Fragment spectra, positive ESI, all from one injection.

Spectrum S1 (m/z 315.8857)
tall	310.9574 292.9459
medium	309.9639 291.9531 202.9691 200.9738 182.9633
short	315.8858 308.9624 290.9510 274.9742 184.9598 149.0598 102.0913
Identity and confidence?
Reads as inorganic or metal-containing ion. Retention 0.2 min.

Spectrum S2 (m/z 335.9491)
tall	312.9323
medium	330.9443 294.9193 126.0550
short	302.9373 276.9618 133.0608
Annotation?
Reads as inorganic or metal-containing ion. A better scan would help confirm this. Retention 0.2 min.

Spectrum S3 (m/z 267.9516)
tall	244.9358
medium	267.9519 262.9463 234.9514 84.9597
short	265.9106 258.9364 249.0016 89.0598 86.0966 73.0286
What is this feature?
Reads as inorganic or metal-containing ion. Retention 0.2 min.

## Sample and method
Species: Homo sapiens
Mass spectrometer: Q Exactive
Study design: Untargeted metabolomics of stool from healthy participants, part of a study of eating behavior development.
Extract: ethanol-water (9:1)
Method: C18 RP-UHPLC, Q Exactive, positive mode
Clinical group: healthy
Material: stool
Title: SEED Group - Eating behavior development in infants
